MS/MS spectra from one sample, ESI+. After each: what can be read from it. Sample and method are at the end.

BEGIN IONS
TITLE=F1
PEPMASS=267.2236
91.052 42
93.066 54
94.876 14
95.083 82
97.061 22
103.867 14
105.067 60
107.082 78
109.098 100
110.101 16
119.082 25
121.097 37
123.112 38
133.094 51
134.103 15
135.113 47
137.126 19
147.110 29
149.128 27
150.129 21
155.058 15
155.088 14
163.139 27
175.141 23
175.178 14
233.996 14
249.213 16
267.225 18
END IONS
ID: Precursor loses H2O to 249.213. Retention 8.1 min.

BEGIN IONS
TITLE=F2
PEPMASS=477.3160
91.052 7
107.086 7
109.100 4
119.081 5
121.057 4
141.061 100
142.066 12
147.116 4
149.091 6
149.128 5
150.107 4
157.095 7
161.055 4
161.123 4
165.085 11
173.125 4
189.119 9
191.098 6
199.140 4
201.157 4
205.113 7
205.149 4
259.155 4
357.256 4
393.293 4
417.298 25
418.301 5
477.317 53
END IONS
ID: Precursor loses C2H4O2 to 417.298. Small ions: 149.091 C5H13N2O3+, 107.086 C8H11+. Retention 7.7 min.

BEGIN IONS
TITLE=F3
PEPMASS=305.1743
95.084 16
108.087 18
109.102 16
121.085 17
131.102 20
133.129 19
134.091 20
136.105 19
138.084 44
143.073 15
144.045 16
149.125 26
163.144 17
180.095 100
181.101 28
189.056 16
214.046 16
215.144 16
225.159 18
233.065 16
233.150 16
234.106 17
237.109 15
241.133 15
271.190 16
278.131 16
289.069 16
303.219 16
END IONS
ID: Small ions: 121.085 C5H13O3+, 109.102 C8H13+. Retention 7.5 min.

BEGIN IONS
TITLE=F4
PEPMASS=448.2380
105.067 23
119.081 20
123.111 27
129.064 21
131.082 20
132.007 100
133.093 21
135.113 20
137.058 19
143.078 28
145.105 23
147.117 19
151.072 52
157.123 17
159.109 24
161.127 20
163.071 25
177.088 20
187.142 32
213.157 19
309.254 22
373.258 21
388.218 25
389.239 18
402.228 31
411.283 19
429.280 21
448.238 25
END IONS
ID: Precursor loses C2H4O2 to 388.218. Retention 8.3 min.

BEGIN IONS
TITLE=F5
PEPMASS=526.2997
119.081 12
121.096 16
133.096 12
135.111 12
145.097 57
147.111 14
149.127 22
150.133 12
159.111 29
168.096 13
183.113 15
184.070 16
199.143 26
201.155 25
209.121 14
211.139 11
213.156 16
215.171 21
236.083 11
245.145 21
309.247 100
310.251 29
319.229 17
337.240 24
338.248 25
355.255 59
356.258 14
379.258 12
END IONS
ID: Small ions: 149.127 C6H17N2O2+, 147.111 C6H15N2O2+, 133.096 C5H13N2O2+. Retention 8.3 min.

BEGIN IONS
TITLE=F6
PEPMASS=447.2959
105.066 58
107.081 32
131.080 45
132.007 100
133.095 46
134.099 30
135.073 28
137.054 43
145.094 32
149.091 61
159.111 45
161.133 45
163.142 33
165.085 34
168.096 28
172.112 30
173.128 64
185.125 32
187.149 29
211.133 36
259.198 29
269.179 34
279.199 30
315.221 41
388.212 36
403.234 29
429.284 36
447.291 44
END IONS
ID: Precursor loses H2O to 429.284. Retention 8.3 min.

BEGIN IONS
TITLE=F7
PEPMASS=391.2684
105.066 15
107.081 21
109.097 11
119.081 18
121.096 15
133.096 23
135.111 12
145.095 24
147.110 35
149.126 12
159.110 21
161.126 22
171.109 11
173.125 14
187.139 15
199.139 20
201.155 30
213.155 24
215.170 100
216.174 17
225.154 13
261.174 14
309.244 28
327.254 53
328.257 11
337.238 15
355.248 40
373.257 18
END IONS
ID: Precursor loses H2O to 373.257, 2 H2O to 355.248, 3 H2O to 337.238, CH2O2 + H2O to 327.254. Small ions: 135.111 C5H15N2O2+, 133.096 C5H13N2O2+, 121.096 C4H13N2O2+. Retention 7.4 min.

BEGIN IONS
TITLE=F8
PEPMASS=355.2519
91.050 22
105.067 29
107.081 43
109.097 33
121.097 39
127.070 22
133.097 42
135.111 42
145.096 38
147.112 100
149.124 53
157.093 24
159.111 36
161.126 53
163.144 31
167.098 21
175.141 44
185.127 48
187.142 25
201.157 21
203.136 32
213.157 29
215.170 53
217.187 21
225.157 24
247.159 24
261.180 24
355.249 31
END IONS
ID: Small ions: 135.111 C5H15N2O2+. Retention 7.5 min.

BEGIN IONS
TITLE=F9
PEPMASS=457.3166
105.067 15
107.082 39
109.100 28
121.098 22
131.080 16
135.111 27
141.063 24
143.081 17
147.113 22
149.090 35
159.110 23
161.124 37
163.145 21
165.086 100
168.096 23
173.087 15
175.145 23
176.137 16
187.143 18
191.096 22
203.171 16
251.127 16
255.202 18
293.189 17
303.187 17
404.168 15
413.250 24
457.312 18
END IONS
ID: Small ions: 135.111 C5H15N2O2+. Retention 8.1 min.

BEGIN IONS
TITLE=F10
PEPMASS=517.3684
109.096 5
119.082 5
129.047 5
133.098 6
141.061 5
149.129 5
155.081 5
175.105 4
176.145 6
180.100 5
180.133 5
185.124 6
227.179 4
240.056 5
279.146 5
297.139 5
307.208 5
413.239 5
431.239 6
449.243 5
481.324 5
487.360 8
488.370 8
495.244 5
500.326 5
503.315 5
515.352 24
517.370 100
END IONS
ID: Precursor loses CH2O to 487.360. Retention 8.2 min.

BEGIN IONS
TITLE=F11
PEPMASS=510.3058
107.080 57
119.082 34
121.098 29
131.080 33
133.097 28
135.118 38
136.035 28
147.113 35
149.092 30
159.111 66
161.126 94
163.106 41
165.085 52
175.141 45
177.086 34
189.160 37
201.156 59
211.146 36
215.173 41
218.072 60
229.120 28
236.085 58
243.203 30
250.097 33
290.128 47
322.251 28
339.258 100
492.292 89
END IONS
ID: Precursor loses H2O to 492.292. Small ions: 163.106 C6H15N2O3+, 135.118 C10H15+, 131.080 C5H11N2O2+, 107.080 C3H11N2O2+. Candidate ion formulas, none certain: C28H40N5O4+ (score 0.13, explains 95%). Retention 8.2 min.

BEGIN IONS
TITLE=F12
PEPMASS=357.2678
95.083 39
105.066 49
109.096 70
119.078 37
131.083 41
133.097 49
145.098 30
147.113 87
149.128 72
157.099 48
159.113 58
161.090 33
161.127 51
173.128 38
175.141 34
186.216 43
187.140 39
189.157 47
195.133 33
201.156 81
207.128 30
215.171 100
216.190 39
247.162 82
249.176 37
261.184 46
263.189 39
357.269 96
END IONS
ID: No annotation. Retention 8.0 min.

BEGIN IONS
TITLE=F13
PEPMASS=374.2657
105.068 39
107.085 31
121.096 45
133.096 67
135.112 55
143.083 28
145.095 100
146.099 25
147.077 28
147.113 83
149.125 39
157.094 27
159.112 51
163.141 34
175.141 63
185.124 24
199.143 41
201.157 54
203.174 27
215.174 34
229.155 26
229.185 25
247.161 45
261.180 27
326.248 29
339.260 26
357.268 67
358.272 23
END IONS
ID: Small ions: 133.096 C5H13N2O2+. Retention 8.0 min.

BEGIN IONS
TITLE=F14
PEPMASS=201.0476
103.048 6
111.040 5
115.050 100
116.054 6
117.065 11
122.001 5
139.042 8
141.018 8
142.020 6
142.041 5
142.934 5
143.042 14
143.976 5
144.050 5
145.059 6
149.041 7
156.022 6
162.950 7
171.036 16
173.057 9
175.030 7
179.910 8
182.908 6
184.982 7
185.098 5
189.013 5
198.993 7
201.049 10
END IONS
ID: Precursor loses CH2O to 171.036. Candidate ion formulas, none certain: C8H7F2N2O2+ (score 0.15, explains 45%). Retention 7.6 min.

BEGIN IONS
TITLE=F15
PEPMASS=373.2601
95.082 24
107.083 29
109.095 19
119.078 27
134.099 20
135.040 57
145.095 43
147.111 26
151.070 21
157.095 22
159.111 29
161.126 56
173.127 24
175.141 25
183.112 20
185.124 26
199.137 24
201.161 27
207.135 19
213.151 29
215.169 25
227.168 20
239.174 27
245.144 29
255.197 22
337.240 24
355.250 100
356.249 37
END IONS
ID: Precursor loses H2O to 355.250, 2 H2O to 337.240. Small ions: 147.111 C6H15N2O2+. Retention 7.6 min.

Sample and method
Source: Homo sapiens
Acquired on: maXis
Study design: MS/MS data were collected from human stool samples in a time course study.
Method: maXis instrument, MS/MS
Material: stool
Study: Human Stool Study from Human Stool
